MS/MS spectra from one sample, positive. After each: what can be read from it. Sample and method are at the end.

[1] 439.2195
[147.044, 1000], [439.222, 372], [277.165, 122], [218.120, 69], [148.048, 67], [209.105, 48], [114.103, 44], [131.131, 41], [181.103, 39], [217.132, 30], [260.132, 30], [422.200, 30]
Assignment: Ion C20H31N4O7+, likely [M+H]+ of C20H30N4O7; structure open. A better scan would help confirm this. (p = 0.89). Observed at 1.2 min.
Possible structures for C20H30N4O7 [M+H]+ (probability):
- 0.16 N=C(N)NCCCCNC(=O)C=Cc1ccc(OC2OC(CO)C(O)C(O)C2O)cc1 (in silico)
- 0.84 none of these

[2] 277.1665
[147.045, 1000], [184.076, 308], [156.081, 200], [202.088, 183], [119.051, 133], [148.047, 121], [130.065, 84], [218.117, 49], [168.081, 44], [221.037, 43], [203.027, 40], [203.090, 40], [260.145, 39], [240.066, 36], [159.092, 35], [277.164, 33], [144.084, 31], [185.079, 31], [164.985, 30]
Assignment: By mass alone: 156.081 C11H10N+, 130.065 C9H8N+. Tentative formulas, best first: C14H21N4O2+ (score 0.44, explains 66%). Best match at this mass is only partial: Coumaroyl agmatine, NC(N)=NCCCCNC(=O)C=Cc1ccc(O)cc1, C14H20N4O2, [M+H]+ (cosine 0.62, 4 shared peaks). Observed at 1.5 min.

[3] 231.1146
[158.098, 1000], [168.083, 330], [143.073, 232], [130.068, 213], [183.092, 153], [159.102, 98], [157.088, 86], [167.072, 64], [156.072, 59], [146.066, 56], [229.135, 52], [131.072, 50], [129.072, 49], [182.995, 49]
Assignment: [M+H]+ of C13H14N2O2; probably Tetrahydroharman-3-carboxylic acid, CC1NC(C(=O)O)Cc2c1[nH]c1ccccc21 or a near isomer. Likely class: Harmala alkaloids. (p = 0.82). Observed at 1.7 min.
Possible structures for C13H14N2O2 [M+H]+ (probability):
- 0.41 Tetrahydroharman-3-carboxylic acid, CC1NC(C(=O)O)Cc2c1[nH]c1ccccc21
- 0.59 none of these

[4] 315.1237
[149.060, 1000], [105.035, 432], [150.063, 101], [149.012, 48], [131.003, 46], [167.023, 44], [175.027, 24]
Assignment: [M+H]+ of C18H18O5; best candidate, uncertain: Diethylene glycol dibenzoate, O=C(OCCOCCOC(=O)c1ccccc1)c1ccccc1. (p = 0.69). Observed at 1.8 min.
Possible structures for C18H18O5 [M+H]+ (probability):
- 0.69 Diethylene glycol dibenzoate, O=C(OCCOCCOC(=O)c1ccccc1)c1ccccc1
- 0.31 none of these

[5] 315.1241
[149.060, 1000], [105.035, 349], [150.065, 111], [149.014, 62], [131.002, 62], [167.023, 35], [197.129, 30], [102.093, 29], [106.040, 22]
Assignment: [M+H]+ of C18H18O5; best candidate, uncertain: Diethylene glycol dibenzoate, O=C(OCCOCCOC(=O)c1ccccc1)c1ccccc1. (p = 0.69). Observed at 2.3 min.
Possible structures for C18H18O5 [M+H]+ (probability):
- 0.69 Diethylene glycol dibenzoate, O=C(OCCOCCOC(=O)c1ccccc1)c1ccccc1
- 0.31 none of these

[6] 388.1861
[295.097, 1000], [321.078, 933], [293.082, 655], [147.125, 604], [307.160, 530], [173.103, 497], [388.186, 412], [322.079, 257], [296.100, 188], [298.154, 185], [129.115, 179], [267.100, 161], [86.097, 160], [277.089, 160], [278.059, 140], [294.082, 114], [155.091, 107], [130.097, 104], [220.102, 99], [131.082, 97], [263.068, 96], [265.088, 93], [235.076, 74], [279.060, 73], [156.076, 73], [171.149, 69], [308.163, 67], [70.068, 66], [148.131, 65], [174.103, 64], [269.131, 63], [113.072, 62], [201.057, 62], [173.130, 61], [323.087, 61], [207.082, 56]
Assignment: By mass alone: 147.125 C5H15N4O+, 131.082 C5H11N2O2+, 86.097 C5H12N+. Often a marker: 86.097 (leucine or isoleucine immonium); isomers are possible. No formula scored well. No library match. Observed at 2.8 min.

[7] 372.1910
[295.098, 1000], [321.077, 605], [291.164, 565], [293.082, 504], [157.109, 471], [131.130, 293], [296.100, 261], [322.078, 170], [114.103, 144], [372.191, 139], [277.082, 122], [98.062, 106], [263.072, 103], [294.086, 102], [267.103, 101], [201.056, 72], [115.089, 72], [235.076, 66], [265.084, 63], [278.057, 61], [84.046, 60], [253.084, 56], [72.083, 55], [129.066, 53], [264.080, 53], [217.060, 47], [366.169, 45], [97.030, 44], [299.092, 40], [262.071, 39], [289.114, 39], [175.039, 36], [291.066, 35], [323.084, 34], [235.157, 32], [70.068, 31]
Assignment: By mass alone: 131.130 C5H15N4+, 114.103 C5H12N3+, 98.062 C5H8NO+. No formula scored well. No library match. Observed at 2.9 min.

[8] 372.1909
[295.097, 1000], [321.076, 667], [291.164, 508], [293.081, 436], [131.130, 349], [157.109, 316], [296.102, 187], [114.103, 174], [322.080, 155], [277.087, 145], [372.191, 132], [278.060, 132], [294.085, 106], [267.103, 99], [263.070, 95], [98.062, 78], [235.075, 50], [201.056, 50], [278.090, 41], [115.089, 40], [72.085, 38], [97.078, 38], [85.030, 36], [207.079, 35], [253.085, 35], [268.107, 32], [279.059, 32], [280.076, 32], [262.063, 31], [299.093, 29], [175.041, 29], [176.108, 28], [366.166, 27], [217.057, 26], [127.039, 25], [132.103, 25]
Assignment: By mass alone: 131.130 C5H15N4+, 98.062 C5H8NO+. No formula scored well. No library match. Observed at 2.9 min.

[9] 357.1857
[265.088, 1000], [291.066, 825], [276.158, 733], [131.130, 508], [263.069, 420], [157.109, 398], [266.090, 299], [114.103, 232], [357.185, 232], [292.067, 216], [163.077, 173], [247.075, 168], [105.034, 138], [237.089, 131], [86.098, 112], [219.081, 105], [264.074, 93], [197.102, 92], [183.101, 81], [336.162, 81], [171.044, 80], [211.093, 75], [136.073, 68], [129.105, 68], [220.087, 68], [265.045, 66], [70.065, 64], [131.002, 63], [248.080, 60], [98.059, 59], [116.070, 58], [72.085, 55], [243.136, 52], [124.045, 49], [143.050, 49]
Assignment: By mass alone: 157.109 C6H13N4O+, 131.130 C5H15N4+, 114.103 C5H12N3+. No formula scored well. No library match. Observed at 3.0 min.

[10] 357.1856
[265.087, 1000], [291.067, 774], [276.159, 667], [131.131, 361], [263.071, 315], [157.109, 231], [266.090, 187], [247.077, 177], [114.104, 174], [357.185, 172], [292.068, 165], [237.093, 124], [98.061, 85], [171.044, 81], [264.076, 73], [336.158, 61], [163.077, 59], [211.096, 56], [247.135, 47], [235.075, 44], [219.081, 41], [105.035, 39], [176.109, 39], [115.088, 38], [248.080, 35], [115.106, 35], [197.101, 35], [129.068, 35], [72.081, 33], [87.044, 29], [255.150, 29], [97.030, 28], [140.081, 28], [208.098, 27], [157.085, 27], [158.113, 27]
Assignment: By mass alone: 157.109 C6H13N4O+, 131.131 C5H15N4+, 98.061 C5H8NO+. No formula scored well. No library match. Observed at 3.0 min.

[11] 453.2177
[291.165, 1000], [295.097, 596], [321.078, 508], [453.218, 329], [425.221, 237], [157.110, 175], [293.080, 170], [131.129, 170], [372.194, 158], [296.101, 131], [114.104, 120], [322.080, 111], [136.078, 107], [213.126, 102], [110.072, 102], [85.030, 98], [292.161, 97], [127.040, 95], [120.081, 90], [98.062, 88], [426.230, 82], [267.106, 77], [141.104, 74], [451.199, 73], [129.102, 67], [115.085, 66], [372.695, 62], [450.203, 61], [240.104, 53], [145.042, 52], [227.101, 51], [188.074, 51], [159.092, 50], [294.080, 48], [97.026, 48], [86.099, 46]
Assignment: Neutral losses: C6H10O5 to 291.165. By mass alone: 127.040 C6H7O3+, 120.081 C8H10N+, 85.030 C4H5O2+. No formula scored well. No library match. Observed at 3.0 min.

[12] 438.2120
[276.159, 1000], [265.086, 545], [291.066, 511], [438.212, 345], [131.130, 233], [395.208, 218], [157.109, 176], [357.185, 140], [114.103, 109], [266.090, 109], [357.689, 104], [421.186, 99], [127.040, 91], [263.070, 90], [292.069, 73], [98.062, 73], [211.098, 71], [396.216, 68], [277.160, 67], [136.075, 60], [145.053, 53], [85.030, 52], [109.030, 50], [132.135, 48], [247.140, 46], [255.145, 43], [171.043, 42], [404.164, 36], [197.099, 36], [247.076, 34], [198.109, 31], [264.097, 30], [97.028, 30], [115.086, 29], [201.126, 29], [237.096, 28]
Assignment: Neutral losses: HNCO to 395.208, C6H10O5 to 276.159. By mass alone: 131.130 C5H15N4+, 109.030 C6H5O2+. No formula scored well. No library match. Observed at 3.0 min.

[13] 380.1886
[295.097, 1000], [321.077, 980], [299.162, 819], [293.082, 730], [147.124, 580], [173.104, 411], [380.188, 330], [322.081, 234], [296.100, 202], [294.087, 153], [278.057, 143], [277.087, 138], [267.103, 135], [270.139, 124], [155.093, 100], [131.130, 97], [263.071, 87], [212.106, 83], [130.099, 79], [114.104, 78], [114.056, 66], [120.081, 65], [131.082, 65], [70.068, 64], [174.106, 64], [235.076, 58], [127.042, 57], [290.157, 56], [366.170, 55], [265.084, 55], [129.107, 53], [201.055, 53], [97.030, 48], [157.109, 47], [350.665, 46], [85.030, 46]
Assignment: By mass alone: 173.104 C6H13N4O2+, 155.093 C6H11N4O+, 147.124 C5H15N4O+. No formula scored well. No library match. Observed at 3.1 min.

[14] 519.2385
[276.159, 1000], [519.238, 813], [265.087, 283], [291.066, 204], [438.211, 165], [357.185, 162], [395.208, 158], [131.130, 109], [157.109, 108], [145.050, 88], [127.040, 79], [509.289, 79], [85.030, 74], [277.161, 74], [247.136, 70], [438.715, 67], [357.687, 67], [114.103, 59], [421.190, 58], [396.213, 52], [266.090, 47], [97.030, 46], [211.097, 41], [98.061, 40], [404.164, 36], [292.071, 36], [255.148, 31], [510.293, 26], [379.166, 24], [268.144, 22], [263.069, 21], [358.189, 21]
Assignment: Neutral losses: C6H10O5 to 357.185. By mass alone: 157.109 C6H13N4O+, 131.130 C5H15N4+, 127.040 C6H7O3+. No formula scored well. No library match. Observed at 3.1 min.

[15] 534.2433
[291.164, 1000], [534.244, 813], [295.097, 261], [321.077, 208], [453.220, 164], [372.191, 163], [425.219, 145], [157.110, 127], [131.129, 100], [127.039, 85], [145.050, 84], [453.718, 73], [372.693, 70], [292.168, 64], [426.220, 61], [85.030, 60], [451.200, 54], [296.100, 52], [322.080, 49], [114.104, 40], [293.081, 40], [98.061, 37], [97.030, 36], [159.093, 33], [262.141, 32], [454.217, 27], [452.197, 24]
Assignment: Neutral losses: C6H10O5 to 372.191. By mass alone: 131.129 C5H15N4+, 85.030 C4H5O2+. No formula scored well. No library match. Observed at 3.1 min.

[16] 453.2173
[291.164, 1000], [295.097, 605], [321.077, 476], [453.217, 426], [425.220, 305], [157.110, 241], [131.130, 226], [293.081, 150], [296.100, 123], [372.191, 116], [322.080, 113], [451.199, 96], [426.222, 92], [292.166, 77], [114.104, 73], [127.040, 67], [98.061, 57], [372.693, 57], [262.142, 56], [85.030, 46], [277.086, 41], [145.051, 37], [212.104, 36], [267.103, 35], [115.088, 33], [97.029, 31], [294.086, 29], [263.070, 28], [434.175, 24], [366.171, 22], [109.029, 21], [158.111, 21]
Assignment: Neutral losses: C6H10O5 to 291.164. By mass alone: 131.130 C5H15N4+, 98.061 C5H8NO+. No formula scored well. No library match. Observed at 3.2 min.

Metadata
Source given for the study: food fermentation metagenome
Mass spectrometer: maXis
Preparation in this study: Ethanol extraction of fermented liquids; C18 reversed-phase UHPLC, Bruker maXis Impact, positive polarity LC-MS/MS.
Sample: method: C18 RP-UHPLC, positive mode, maXis Impact; extract: ethanol
Study: GFOP - Food - Plate3 fermentedLQ
